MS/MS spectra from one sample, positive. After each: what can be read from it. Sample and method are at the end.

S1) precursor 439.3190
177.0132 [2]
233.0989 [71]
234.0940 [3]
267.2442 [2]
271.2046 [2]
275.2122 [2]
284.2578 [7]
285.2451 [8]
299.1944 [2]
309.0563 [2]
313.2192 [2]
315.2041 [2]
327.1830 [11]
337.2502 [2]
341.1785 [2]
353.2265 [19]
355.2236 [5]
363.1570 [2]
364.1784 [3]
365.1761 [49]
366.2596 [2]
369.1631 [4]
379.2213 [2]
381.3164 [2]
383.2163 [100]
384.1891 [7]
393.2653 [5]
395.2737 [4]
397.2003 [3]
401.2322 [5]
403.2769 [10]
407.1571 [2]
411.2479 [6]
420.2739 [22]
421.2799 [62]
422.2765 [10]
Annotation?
The ion is C29H43O3+. A better scan would help confirm this. Some main peaks are unassigned, so the spectrum may be mixed. Retention 1265 s.

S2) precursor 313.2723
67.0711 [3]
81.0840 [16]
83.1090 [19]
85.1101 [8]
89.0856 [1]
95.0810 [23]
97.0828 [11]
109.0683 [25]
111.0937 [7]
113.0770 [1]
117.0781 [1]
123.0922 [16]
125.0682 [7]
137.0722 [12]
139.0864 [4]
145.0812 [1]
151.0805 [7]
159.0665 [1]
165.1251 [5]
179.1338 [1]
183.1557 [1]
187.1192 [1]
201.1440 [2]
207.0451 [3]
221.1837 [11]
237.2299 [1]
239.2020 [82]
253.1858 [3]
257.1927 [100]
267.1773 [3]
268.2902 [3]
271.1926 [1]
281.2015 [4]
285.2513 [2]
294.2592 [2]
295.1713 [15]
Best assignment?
Best ion formula, uncertain: C19H37O3+. A better scan would help confirm this. Some main peaks are unassigned, so the spectrum may be mixed. Retention 1303 s.

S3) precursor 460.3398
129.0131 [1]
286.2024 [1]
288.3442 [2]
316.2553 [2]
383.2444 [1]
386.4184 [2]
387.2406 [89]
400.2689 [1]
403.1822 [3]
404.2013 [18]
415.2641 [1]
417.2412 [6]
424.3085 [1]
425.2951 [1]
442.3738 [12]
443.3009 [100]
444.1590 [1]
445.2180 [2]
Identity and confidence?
The ion is C28H46NO4+. A better scan would help confirm this. Retention 1269 s.

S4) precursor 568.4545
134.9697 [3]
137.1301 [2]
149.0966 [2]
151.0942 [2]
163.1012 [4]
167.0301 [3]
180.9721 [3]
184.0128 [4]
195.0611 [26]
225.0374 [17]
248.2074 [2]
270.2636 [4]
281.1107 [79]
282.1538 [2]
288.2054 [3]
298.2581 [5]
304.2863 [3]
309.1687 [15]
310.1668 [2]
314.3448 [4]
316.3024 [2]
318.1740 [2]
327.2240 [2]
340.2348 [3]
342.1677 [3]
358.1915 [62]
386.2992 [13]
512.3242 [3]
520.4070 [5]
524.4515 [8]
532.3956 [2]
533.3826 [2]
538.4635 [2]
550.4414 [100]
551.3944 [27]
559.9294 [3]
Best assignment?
Best ion formula, uncertain: C33H62NO6+. A better scan would help confirm this. Retention 1317 s.

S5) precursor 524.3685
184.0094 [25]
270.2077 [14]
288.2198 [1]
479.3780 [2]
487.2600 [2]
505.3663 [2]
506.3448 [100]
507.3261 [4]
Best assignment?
The ion is C26H55NO7P+. A better scan would help confirm this. Some main peaks are unassigned, so the spectrum may be mixed. Retention 1270 s.

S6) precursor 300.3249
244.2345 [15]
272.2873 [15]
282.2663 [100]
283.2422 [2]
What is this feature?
The ion is C19H42NO+. A better scan would help confirm this. Some main peaks are unassigned, so the spectrum may be mixed. Retention 1268 s.

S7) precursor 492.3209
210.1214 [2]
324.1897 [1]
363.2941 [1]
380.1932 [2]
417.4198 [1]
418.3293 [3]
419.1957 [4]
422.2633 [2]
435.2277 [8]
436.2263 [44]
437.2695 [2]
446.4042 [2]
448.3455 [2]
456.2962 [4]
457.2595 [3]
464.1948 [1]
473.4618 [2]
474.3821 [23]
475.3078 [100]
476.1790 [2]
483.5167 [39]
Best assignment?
Best ion formula, uncertain: C28H47NO4P+. This ion alone may not settle the call. Some main peaks are unassigned, so the spectrum may be mixed. Retention 1290 s.

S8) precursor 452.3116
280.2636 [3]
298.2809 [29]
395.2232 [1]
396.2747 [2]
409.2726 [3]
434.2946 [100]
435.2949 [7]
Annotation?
The ion is C22H47NO6P+. A better scan would help confirm this. Retention 1314 s.

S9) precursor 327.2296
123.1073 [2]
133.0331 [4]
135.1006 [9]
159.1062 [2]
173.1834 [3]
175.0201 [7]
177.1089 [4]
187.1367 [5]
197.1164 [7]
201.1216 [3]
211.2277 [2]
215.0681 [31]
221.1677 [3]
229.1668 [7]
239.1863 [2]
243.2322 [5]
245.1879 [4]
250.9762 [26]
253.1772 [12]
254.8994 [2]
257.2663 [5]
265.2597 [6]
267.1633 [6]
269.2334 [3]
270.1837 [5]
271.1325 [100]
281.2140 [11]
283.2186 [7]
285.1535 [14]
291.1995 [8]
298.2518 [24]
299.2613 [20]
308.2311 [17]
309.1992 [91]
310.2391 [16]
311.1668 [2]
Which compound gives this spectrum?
Best ion formula, uncertain: C22H31O2+. A better scan would help confirm this. Some main peaks are unassigned, so the spectrum may be mixed. Retention 1280 s.

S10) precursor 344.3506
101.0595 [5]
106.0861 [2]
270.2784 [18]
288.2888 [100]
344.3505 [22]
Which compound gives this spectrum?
Best ion formula, uncertain: C21H46NO2+. Estimated probability 0.51. Retention 1304 s.
Peak assignments: 101.0595 C5H9O2+; 270.2784 C17H36NO+; 288.2888 C17H38NO2+; 344.3505 C21H46NO2+ (precursor)

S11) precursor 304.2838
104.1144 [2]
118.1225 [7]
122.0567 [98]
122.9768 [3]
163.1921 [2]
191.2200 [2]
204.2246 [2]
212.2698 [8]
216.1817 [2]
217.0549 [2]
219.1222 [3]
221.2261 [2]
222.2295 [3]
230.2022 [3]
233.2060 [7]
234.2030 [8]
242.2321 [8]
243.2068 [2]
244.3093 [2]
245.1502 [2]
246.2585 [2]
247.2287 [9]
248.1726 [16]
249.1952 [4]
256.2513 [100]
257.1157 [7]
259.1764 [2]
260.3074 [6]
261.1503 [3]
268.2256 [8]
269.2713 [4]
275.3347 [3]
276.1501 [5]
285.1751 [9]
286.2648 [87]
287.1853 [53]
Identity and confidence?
Best ion formula, uncertain: C17H38NO3+. A better scan would help confirm this. Some main peaks are unassigned, so the spectrum may be mixed. Retention 1266 s.

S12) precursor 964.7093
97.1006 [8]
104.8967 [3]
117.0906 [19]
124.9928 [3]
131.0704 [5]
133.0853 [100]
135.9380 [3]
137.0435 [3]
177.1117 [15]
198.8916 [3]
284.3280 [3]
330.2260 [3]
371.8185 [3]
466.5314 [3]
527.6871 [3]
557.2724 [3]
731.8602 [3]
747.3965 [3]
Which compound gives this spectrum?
Likely formula C48H98O17 ([M+NH4]+, ion C48H102NO17+). Likely class: Organooxygen compounds. Estimated probability 0.81. Retention 1278 s.
Structure candidates for C48H98O17 [M+NH4]+, most likely first: CCCCCCCCCCCCCCCCOCCOCCOCCOCCOCCOCCOCCOCCOCCOCCOCCOCCOCCOCCOCCOCCO: 47%; something else: 53%
Peak assignments: 97.1006 C7H13+; 117.0906 C6H13O2+; 131.0704 C6H11O3+; 133.0853 C6H13O3+; 177.1117 C8H17O4+

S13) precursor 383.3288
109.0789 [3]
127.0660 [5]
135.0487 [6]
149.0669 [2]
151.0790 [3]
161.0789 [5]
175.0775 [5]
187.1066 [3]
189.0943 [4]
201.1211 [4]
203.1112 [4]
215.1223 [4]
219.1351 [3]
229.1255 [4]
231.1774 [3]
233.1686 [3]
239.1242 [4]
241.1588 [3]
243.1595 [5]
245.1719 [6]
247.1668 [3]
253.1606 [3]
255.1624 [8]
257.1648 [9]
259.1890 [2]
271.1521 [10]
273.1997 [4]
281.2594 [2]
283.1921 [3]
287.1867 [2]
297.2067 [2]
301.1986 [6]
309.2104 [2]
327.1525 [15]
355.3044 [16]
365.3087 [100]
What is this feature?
The ion is C27H43O+. A better scan would help confirm this. Some main peaks are unassigned, so the spectrum may be mixed. Retention 1298 s.

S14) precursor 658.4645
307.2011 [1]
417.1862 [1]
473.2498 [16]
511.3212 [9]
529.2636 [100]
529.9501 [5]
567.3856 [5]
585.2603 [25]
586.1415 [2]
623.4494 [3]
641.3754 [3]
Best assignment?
The ion is C39H64NO7+. A better scan would help confirm this. Some main peaks are unassigned, so the spectrum may be mixed. Retention 1302 s.

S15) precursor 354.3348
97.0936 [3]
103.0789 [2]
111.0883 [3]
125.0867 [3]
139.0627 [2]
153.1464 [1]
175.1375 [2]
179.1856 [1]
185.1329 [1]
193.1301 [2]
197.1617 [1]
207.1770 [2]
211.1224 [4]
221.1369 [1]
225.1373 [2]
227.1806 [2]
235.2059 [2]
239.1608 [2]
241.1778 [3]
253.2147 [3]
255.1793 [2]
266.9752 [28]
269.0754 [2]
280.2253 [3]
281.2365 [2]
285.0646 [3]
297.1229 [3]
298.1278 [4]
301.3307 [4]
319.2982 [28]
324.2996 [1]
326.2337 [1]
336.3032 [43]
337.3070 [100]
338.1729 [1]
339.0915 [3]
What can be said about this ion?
The ion is C22H44NO2+. Retention 1273 s.

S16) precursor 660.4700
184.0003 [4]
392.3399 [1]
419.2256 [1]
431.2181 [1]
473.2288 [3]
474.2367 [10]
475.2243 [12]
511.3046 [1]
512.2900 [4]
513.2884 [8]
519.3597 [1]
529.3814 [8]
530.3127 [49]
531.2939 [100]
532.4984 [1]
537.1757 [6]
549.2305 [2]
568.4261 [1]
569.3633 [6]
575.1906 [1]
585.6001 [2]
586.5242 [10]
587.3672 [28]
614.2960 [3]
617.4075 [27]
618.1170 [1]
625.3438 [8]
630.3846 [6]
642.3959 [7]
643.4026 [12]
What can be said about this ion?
Best ion formula, uncertain: C39H64NO7+. The selected precursor is its M+2 isotope peak. Retention 1312 s.

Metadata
Organism or sample type: Homo sapiens
Mass spectrometer: LTQ Orbitrap Velos
Preparation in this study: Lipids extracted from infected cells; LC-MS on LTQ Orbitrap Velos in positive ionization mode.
Sample metadata: method: lipidomics, positive ionization, LTQ Orbitrap Velos; strain: 2B4; time: 24 h post-infection; material: cells; dose: MOI 5; treatment: mock infection
Project: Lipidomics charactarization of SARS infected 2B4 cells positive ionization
